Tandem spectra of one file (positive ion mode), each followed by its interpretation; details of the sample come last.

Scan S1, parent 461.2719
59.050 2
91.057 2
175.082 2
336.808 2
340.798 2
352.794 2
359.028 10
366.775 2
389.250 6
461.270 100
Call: Reads as siloxane background ion. Eluted at 9.5 min.

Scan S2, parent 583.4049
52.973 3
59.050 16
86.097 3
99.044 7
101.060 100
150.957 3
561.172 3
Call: Ranked ion formulas (unconfirmed): C29H59O11+ 0.81. If right, neutral C29H58O11, [M+H]+. If C29H59O11+: assigned ions: 101.060 C5H9O2+, 99.044 C5H7O2+, 59.050 C3H7O+. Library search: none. Eluted at 9.6 min.

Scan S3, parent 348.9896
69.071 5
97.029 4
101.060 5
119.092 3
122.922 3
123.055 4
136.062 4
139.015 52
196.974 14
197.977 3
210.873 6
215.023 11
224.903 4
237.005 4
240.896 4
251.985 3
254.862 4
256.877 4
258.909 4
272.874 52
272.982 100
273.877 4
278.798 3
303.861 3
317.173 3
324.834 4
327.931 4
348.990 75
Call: The ion is C9H18Cl3NaO4P+. This scan alone may not settle the call. Eluted at 9.1 min.

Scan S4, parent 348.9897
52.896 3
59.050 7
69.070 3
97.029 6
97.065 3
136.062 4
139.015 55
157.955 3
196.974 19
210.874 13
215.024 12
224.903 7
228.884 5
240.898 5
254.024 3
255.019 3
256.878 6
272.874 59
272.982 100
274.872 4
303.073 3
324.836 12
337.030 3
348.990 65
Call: Likely Tris(1-chloro-2-propyl)phosphate, CC(CCl)OP(=O)(OC(C)CCl)OC(C)CCl or a close isomer (C9H18Cl3O4P, [M+Na]+). Eluted at 9.4 min.

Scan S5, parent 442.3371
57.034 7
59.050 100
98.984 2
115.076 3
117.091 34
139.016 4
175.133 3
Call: Likely PPG (7), CC(O)COC(C)COC(C)COC(C)COC(C)COC(C)COC(C)CO (C21H44O8, [M+NH4]+). Class: Organooxygen compounds. Eluted at 8.9 min.
Peak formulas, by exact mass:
  57.034 = C3H5O+
  59.050 = C3H7O+
  117.091 = C6H13O2+
Ranked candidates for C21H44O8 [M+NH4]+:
  84% PPG (7), CC(O)COC(C)COC(C)COC(C)COC(C)COC(C)COC(C)CO
  3% CC(O)COCC(C)OCC(C)OCC(C)OCC(C)OCC(C)OCC(C)O
  13% something else

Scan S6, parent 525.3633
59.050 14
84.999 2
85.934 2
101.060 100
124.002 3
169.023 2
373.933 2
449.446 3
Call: Ion formula probably C26H53O10+. Eluted at 9.3 min.
Peak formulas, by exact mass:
  59.050 = C3H7O+
  101.060 = C5H9O2+
Ranked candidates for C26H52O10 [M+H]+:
  20% CC(=O)OCCCOCCCOCCCOCCCOCCCOCCCOCCCOCCCO
  5% CCCCCCCOCCOCCOCCOCCOCCOCCOCCOCCC(=O)OCC
  75% something else

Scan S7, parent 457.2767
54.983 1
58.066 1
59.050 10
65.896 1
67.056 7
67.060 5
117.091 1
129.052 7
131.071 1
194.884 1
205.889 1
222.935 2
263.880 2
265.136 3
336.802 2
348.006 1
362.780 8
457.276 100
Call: The ion is C22H42NaO8+. This ion alone may not settle the call. Eluted at 9.5 min.

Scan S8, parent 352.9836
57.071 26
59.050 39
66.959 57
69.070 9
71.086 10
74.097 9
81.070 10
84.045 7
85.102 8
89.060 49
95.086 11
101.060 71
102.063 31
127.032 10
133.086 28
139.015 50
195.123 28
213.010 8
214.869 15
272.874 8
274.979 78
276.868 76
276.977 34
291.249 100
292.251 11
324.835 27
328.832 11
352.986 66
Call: Low-mass fragments fit 101.060 C5H9O2+, 95.086 C7H11+, 89.060 C4H9O2+, 85.102 C6H13+, 84.045 C4H6NO+, 81.070 C6H9+, 74.097 C4H12N+, 71.086 C5H11+, 69.070 C5H9+, 59.050 C3H7O+, 57.071 C4H9+. No formula scored well. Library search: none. Eluted at 9.2 min.

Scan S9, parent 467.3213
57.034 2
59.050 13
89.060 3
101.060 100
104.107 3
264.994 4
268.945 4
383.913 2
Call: Ion formula probably C23H47O9+. Eluted at 9.1 min.
Peak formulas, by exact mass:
  59.050 = C3H7O+
  101.060 = C5H9O2+
Ranked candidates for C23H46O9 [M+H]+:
  11% CC(=O)OC(C)COC(C)COC(C)COC(C)COC(C)COC(C)COC(C)CO (in silico)
  89% something else

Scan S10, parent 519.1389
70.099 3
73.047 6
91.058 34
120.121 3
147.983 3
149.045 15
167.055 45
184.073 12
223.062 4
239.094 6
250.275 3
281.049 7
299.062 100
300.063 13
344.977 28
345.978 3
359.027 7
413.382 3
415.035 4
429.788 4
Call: Reads as siloxane background ion. Eluted at 9.2 min.

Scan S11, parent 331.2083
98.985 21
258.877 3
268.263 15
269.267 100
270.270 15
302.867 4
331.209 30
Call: The ion is C15H32NaO6+. This ion alone may not settle the call. Some main peaks are unassigned, so the spectrum may be mixed. Eluted at 9.1 min.

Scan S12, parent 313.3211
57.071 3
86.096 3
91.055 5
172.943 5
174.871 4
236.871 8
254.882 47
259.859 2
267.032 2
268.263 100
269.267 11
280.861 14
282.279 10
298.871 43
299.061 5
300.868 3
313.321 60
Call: Ion formula probably C19H41N2O+. Eluted at 9.3 min.

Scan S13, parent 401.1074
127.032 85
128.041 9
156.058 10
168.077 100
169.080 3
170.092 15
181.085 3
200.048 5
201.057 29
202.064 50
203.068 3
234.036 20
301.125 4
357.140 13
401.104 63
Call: Low-mass fragments fit 170.092 C7H12N3O2+, 168.077 C7H10N3O2+. No formula scored well. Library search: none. Eluted at 9.2 min.

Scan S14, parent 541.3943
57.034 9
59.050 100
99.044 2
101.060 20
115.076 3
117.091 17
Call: Likely PPG (9), CC(O)COC(C)COC(C)COC(C)COC(C)COC(C)COC(C)COC(C)COC(C)CO (C27H56O10, [M+H]+). Eluted at 8.9 min.
Peak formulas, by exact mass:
  57.034 = C3H5O+
  59.050 = C3H7O+
  101.060 = C5H9O2+
  117.091 = C6H13O2+
Ranked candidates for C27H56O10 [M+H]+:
  71% PPG (9), CC(O)COC(C)COC(C)COC(C)COC(C)COC(C)COC(C)COC(C)COC(C)CO
  29% something else

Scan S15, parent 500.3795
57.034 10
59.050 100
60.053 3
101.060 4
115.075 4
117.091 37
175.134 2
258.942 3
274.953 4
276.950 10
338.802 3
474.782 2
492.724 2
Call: Likely PPG (8), CC(O)COC(C)COC(C)COC(C)COC(C)COC(C)COC(C)COC(C)CO (C24H50O9, [M+NH4]+). Eluted at 9.3 min.
Peak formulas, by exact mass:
  57.034 = C3H5O+
  59.050 = C3H7O+
  115.075 = C6H11O2+
  117.091 = C6H13O2+
Ranked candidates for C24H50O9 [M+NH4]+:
  71% PPG (8), CC(O)COC(C)COC(C)COC(C)COC(C)COC(C)COC(C)COC(C)CO
  6% CC(O)COC(C)COC(C)COC(C)COCC(C)OCC(C)OCC(C)OCC(C)O
  23% something else

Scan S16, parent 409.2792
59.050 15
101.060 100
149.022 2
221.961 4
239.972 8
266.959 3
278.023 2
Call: Low-mass fragments fit 101.060 C5H9O2+. Ranked ion formulas (unconfirmed): C20H41O8+ 0.08. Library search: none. Eluted at 9.0 min.

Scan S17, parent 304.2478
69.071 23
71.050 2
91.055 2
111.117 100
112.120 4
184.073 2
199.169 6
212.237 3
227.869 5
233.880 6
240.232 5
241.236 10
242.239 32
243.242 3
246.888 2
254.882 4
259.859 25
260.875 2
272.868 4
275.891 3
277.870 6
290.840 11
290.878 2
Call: Tentatively 2,2,4-Trimethyl-1,3-pentadienol diisobutyrate, CC(C)C(=O)OCC(C)(C)C(OC(=O)C(C)C)C(C)C (C16H30O4, [M+NH4]+). Eluted at 9.2 min.
Peak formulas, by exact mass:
  69.071 = C5H9+
  111.117 = C8H15+
  199.169 = C12H23O2+
  240.232 = C15H30NO+ (loss of CH2O2 + H2O)
Ranked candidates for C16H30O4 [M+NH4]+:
  69% 2,2,4-Trimethyl-1,3-pentadienol diisobutyrate, CC(C)C(=O)OCC(C)(C)C(OC(=O)C(C)C)C(C)C
  5% (3-butanoyloxy-2,2,4-trimethylpentyl) butanoate, CCCC(=O)OCC(C)(C)C(OC(=O)CCC)C(C)C
  26% something else

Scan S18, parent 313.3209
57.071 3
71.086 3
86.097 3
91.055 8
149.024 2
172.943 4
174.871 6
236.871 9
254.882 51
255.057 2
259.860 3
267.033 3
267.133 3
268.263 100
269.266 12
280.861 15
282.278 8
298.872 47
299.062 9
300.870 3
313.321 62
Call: Likely N-[3-(dimethylamino)propyl]tetradecanamide, CCCCCCCCCCCCCC(=O)NCCCN(C)C or a close isomer (C19H40N2O, [M+H]+). Eluted at 9.0 min.

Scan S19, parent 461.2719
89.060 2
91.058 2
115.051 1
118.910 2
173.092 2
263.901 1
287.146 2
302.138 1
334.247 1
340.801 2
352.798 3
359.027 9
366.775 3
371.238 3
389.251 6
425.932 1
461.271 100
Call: Reads as siloxane background ion. This scan alone may not settle the call. Eluted at 9.1 min.

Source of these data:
Organism: Bathymodiolus childressi
Acquired on: Q Exactive
Preparation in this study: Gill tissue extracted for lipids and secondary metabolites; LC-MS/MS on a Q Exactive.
Run details: material: gill tissue
Dataset: Bathymodiolus comp
Tags: metabolomics
MassIVE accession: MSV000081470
